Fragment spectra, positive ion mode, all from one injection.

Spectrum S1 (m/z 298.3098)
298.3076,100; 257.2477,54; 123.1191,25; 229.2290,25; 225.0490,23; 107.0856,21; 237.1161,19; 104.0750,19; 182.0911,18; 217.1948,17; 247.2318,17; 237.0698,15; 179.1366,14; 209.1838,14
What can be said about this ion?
The ion is C19H40NO+. A better scan would help confirm this. Some main peaks are unassigned, so the spectrum may be mixed. RT = 8.3 min

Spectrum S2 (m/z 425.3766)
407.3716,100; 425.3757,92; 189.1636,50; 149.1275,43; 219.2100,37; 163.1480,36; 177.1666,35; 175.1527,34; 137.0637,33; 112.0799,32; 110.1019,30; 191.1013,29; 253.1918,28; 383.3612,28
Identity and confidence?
Best ion formula, uncertain: C30H49O+. RT = 8.3 min

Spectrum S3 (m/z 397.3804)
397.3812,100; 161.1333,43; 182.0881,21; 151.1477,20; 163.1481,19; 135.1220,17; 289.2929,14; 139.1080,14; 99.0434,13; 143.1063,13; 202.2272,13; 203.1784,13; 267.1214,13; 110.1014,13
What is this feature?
Best ion formula, uncertain: C29H49+. A better scan would help confirm this. Some main peaks are unassigned, so the spectrum may be mixed. RT = 8.4 min

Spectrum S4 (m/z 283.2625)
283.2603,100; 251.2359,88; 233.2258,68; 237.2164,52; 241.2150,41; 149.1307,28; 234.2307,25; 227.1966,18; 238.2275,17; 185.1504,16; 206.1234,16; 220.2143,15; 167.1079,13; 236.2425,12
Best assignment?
Tentatively the lipid FA 17:1 methyl ester (C18H34O2, [M+H]+). RT = 8.4 min

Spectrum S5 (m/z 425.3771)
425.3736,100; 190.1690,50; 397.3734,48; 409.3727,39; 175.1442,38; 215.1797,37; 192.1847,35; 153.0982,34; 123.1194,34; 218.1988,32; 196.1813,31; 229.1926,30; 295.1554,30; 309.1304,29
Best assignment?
Best ion formula, uncertain: C30H49O+. Some main peaks are unassigned, so the spectrum may be mixed. RT = 8.4 min

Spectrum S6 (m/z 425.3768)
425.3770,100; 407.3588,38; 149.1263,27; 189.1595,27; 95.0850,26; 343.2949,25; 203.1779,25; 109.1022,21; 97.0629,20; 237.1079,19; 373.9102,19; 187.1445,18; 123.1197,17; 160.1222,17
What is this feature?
Best ion formula, uncertain: C30H49O+. Some main peaks are unassigned, so the spectrum may be mixed. RT = 8.4 min

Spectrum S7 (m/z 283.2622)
283.2628,100 precursor; 237.2198,55 C16H29O+ (C2H6O lost); 219.2095,36 C16H27+ (C2H8O2 lost); 238.2265,13; 163.1482,10; 93.0698,10 C7H9+; 111.1166,10 C8H15+; 107.0847,9 C8H11+; 135.1196,8; 139.1135,7; 171.1378,7 C10H19O2+; 220.2168,6; 167.1425,6 C11H19O+; 149.1284,5
Identity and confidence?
C18H35O2+; most likely C18H34O2 as [M+H]+. No structure assigned. Estimated probability 0.84. RT = 8.4 min

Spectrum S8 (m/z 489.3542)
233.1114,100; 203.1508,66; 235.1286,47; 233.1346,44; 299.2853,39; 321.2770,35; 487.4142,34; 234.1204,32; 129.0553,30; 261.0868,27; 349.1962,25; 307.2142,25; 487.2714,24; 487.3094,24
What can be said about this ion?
Best ion formula, uncertain: C30H49O5+. A better scan would help confirm this. Some main peaks are unassigned, so the spectrum may be mixed. RT = 8.4 min

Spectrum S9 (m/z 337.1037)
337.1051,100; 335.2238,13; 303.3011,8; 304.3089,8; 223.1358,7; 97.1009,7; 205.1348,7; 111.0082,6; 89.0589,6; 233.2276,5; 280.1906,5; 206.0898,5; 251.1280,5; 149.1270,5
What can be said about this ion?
Best ion formula, uncertain: C18H18NaO5+. A better scan would help confirm this. RT = 8.5 min

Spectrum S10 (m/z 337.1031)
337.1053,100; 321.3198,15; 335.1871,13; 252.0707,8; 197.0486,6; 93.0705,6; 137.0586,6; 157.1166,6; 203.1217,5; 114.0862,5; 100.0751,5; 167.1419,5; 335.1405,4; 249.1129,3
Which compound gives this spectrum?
Best ion formula, uncertain: C18H18NaO5+. A better scan would help confirm this. RT = 8.5 min

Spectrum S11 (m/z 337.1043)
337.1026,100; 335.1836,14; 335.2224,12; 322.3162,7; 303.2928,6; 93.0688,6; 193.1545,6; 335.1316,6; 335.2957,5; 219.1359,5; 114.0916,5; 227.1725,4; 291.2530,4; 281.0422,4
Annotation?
Best ion formula, uncertain: C18H18NaO5+. A better scan would help confirm this. RT = 8.6 min

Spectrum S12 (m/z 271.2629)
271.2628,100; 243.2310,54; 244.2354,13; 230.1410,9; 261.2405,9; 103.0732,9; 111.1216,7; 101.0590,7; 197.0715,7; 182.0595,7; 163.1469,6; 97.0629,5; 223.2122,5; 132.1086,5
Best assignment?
C17H35O2+; most likely C17H34O2 as [M+H]+. No structure assigned. RT = 8.6 min

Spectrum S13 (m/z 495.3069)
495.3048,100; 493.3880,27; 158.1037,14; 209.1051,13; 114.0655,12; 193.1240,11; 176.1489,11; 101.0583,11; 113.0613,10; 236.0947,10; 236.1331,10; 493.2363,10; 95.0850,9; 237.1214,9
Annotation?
Best ion formula, uncertain: C24H48O8P+. A better scan would help confirm this. RT = 8.6 min

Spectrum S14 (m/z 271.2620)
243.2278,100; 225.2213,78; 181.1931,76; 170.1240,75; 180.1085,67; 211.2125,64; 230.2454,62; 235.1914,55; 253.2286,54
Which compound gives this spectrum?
Best ion formula, uncertain: C17H35O2+. RT = 8.6 min

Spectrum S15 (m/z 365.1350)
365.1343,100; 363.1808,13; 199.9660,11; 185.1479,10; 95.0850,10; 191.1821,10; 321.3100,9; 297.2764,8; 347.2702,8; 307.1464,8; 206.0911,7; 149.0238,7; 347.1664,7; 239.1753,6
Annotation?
The ion is C20H22NaO5+. Another ion of the same compound would help confirm this. RT = 8.7 min

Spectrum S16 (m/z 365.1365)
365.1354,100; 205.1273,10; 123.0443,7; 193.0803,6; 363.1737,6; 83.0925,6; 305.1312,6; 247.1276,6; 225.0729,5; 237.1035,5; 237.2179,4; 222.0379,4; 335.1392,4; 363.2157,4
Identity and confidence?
Best ion formula, uncertain: C20H22NaO5+. Another ion of the same compound would help confirm this. RT = 8.7 min

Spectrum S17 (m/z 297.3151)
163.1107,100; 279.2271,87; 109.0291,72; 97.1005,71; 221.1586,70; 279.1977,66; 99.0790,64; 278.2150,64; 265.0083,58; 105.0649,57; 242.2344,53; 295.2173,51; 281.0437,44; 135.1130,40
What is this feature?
Best ion formula, uncertain: C20H41O+. A better scan would help confirm this. Some main peaks are unassigned, so the spectrum may be mixed. RT = 8.7 min

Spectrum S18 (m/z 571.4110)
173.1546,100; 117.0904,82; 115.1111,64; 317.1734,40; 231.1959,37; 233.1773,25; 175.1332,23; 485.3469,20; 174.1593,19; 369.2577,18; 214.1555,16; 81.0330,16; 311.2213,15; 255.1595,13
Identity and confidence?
Fragments with one fitting formula: 173.1546 C10H21O2+. RT = 8.8 min

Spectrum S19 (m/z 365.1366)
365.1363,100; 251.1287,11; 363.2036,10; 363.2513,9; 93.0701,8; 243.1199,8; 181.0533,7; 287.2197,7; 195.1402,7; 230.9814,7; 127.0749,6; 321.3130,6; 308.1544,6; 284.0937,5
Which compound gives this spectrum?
The ion is C20H22NaO5+. Another ion of the same compound would help confirm this. RT = 8.8 min

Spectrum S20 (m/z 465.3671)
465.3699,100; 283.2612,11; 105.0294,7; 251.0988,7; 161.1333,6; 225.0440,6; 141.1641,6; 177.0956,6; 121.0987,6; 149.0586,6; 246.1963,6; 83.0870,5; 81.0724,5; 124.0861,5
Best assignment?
The ion is C30H50NaO2+. Another ion of the same compound would help confirm this. RT = 8.8 min

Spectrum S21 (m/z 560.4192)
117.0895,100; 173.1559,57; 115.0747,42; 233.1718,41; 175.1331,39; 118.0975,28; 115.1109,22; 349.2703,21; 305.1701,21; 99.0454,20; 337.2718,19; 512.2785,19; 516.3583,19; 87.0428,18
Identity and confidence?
Fragments with one fitting formula: 118.0975 C4H12N3O+, 87.0428 C4H7O2+. RT = 8.8 min

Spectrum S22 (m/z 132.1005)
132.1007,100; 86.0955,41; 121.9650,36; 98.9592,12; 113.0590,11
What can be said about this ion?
Best ion formula, uncertain: C6H14NO2+. A better scan would help confirm this. RT = 8.8 min

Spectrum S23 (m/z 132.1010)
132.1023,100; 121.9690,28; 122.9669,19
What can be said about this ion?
Best ion formula, uncertain: C6H14NO2+. RT = 8.8 min

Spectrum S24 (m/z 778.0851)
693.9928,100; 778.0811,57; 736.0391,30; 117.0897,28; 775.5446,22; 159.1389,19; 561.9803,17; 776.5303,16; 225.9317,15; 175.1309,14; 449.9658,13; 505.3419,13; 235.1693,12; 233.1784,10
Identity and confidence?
Losses from the precursor: C3H6 to 736.0391. Fragments with one fitting formula: 159.1389 C9H19O2+. RT = 8.8 min

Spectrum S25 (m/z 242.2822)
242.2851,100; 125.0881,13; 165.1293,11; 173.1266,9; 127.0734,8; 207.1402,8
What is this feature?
Best ion formula, uncertain: C16H36N+. A better scan would help confirm this. RT = 8.8 min

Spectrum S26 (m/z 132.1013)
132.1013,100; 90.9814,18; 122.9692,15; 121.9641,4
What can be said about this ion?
The ion is C6H14NO2+. RT = 8.8 min

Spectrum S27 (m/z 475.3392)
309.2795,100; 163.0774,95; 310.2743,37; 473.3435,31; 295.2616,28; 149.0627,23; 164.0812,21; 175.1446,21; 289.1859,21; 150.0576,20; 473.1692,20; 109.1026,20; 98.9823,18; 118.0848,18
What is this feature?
Best ion formula, uncertain: C29H47O5+. A better scan would help confirm this. Some main peaks are unassigned, so the spectrum may be mixed. RT = 8.9 min

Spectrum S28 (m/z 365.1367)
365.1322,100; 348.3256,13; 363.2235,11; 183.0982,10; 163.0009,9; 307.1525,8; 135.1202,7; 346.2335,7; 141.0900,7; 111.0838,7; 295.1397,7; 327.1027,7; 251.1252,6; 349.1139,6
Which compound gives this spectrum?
Best ion formula, uncertain: C20H22NaO5+. A better scan would help confirm this. RT = 8.9 min

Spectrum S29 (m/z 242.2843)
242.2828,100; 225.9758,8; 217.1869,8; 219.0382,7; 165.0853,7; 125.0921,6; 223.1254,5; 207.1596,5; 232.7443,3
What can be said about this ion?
Best ion formula, uncertain: C16H36N+. RT = 8.9 min

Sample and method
Organism: Homo sapiens
Acquired on: maXis
Preparation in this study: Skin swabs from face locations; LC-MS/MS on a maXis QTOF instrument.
Material: facial skin swab
Time: end of washout, week 4
Treatment: no cleanser (washout, water only)
Project: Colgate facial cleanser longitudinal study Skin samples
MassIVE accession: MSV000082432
